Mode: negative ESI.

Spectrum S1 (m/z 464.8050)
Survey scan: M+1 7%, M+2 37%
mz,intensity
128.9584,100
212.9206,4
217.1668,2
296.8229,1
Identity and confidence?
Reads as inorganic or metal-containing ion. (p = 0.65). RT = 419 s CE 30.

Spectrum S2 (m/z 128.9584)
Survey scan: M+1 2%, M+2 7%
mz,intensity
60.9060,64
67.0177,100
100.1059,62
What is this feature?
Tentative composition C3HN2S2-. Much of the strong signal is not assigned to this ion. RT = 424 s CE 30.

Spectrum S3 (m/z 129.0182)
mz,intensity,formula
55.9362,76,
57.0332,84,C3H5O- (C2O3 lost)
67.0174,100,C4H3O- (CH2O3 lost)
Identity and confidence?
Ion formula C5H5O4-; adduct and structure open. This scan alone may not settle the call. (p = 0.97) The spectrum may be mixed. RT = 425 s CE 30.

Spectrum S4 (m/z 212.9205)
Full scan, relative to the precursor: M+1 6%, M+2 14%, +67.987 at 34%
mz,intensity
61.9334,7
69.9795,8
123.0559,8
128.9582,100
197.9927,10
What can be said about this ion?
Reads as inorganic or metal-containing ion. (p = 0.65). RT = 425 s CE 30.

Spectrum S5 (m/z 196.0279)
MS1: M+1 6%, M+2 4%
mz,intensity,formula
79.9559,4,
80.9638,3,HO3S- (C5H9NO2 lost)
88.0390,4,C3H6NO2- (C2H4O3S lost)
106.9797,27,C2H3O3S- (C3H7NO2 lost)
196.0280,100,C5H10NO5S- (precursor)
Which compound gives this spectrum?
Ion C5H10NO5S-, likely [M-H]- of C5H11NO5S; structure open. (p = 0.86). RT = 426 s CE 30.
Structure candidates for C5H11NO5S [M-H]-, most likely first: CN(CCS(=O)(=O)O)CC(=O)O (in silico): 0.14; Tauropine, CC(NCCS(=O)(=O)O)C(=O)O: 0.13; something else: 0.73

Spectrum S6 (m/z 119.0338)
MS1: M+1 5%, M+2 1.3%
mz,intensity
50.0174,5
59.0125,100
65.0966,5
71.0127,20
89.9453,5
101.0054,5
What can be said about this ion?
Possibly a dimer of the ion at 59.0125. Mass differences fit C2H4O2 to 59.0125. By mass alone: 71.0127 C3H3O2-, 59.0125 C2H3O2-. No confident formula. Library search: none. RT = 426 s CE 30.

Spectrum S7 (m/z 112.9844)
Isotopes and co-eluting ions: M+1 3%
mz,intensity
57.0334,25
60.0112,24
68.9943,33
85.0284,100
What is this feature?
Ion formula C2F3O2-; adduct and structure open. Much of the strong signal is not assigned to this ion. RT = 427 s CE 30.

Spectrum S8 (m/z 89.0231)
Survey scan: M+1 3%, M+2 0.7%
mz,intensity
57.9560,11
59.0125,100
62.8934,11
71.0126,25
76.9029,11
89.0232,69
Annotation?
Mass differences fit H2O to 71.0126, CH2O to 59.0125. By mass alone: 71.0126 C3H3O2-, 59.0125 C2H3O2-. No confident formula. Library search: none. RT = 428 s CE 30.

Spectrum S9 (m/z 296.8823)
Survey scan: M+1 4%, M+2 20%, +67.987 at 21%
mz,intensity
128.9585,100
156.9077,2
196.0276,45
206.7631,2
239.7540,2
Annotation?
Reads as inorganic or metal-containing ion. (p = 0.65). RT = 429 s CE 30.

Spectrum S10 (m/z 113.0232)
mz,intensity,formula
57.0332,19,C3H5O- (C2O2 lost)
68.9946,13,
80.0709,10,
85.0283,100,C4H5O2- (CO lost)
113.0234,11,C5H5O3- (precursor)
Which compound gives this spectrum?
Ion C5H5O3-, likely [M-H]- of C5H6O3; structure open. (p = 0.87) The spectrum may be mixed. RT = 430 s CE 30.
Structure candidates for C5H6O3 [M-H]-, most likely first: CC1=C(O)C(=O)CO1: 0.39; 2-methyloxolane-3,4-dione, CC1OCC(=O)C1=O: 0.06; 3-hydroxy-2H-pyran-5-one, O=C1C=C(O)COC1: 0.04; something else: 0.51

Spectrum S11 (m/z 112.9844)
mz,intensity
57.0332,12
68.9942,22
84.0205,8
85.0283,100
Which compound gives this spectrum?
Ion formula C2F3O2-; adduct and structure open. Much of the strong signal is not assigned to this ion. The spectrum may be mixed. RT = 431 s CE 30.

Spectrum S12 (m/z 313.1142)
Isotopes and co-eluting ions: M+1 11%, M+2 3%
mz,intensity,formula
87.0075,2,
89.0229,2,
102.8605,1,
133.0495,100,C5H9O4- (C6H12O6 lost)
179.8513,1,
223.0285,2,
230.9364,1,
Which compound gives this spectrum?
Tentative composition C11H21O10-. (p = 0.81). RT = 431 s CE 30.

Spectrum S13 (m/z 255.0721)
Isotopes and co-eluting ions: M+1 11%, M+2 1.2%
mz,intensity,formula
59.0125,11,C2H3O2- (C6H12O7 lost)
61.9871,2,
71.0124,9,C3H3O2- (C5H12O7 lost)
75.0074,100,C2H3O3- (C6H12O6 lost)
89.0231,10,C3H5O3- (C5H10O6 lost)
What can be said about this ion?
Tentative composition C8H15O9-. (p = 0.81). RT = 432 s CE 30.
Structure candidates for C8H16O9 [M-H]-, most likely first: O=C(CO)OC(O)C(O)C(O)C(O)C(O)CO: 0.19; 2,3,4,5,6,7,8-heptahydroxyoctanoic acid, O=C(O)C(O)C(O)C(O)C(O)C(O)C(O)CO: 0.08; 2-[(2R,3S,4R,5R)-1,2,3,4,5,6-hexahydroxyhexoxy]acetic acid, O=C(O)COC(O)C(O)C(O)C(O)C(O)CO: 0.07; something else: 0.66

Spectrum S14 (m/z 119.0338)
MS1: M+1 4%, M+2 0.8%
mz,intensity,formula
55.0176,10,C3H3O- (CH2O2 + H2O lost)
59.0125,68,C2H3O2- (C2H4O2 lost)
62.9925,5,
71.0125,100,C3H3O2- (CH4O2 lost)
What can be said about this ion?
Tentative composition C4H7O4-. (p = 0.89). RT = 433 s CE 30.

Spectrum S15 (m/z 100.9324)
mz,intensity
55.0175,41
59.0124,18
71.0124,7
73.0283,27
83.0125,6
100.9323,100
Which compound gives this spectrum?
No confident formula. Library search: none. The spectrum may be mixed. RT = 434 s CE 30.

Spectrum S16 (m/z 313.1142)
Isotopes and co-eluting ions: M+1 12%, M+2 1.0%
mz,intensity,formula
71.0125,1,
87.0075,3,
89.0232,1,
133.0495,100,C5H9O4- (C6H12O6 lost)
What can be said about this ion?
Tentative composition C11H21O10-. (p = 0.81). RT = 435 s CE 30.

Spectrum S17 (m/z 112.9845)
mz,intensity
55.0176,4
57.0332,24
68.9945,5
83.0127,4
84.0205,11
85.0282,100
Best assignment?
Ion formula C2F3O2-; adduct and structure open. Much of the strong signal is not assigned to this ion. The spectrum may be mixed. RT = 435 s CE 30.

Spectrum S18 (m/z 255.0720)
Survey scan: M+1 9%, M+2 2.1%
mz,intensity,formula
59.0125,12,C2H3O2- (C6H12O7 lost)
71.0126,10,C3H3O2- (C5H12O7 lost)
75.0075,100,C2H3O3- (C6H12O6 lost)
89.0233,14,C3H5O3- (C5H10O6 lost)
101.0232,3,
113.0233,3,
179.0556,3,
Annotation?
Tentative composition C8H15O9-. (p = 0.81). RT = 436 s CE 30.
Structure candidates for C8H16O9 [M-H]-, most likely first: O=C(CO)OC(O)C(O)C(O)C(O)C(O)CO: 0.19; 2,3,4,5,6,7,8-heptahydroxyoctanoic acid, O=C(O)C(O)C(O)C(O)C(O)C(O)C(O)CO: 0.08; 2-[(2R,3S,4R,5R)-1,2,3,4,5,6-hexahydroxyhexoxy]acetic acid, O=C(O)COC(O)C(O)C(O)C(O)C(O)CO: 0.07; something else: 0.66

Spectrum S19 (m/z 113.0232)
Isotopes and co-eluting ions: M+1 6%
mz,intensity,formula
55.0176,9,C3H3O- (C2H2O2 lost)
57.0332,27,C3H5O- (C2O2 lost)
68.9944,8,
81.0630,2,
83.0126,3,
84.0205,13,
85.0282,100,C4H5O2- (CO lost)
113.0236,14,C5H5O3- (precursor)
What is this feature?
Ion C5H5O3-, likely [M-H]- of C5H6O3; structure open. (p = 0.89). RT = 437 s CE 30.
Structure candidates for C5H6O3 [M-H]-, most likely first: CC1=C(O)C(=O)CO1: 0.39; 2-methyloxolane-3,4-dione, CC1OCC(=O)C1=O: 0.06; 3-hydroxy-2H-pyran-5-one, O=C1C=C(O)COC1: 0.04; something else: 0.51

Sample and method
Source: Arabidopsis thaliana
Mass spectrometer: Thermo Q Exactive HF hybrid Orbitrap
Method: HILIC amide, negative mode
Material: plant tissue
Dataset: Arabidopsis Nit1 knockout metabolomics
Repository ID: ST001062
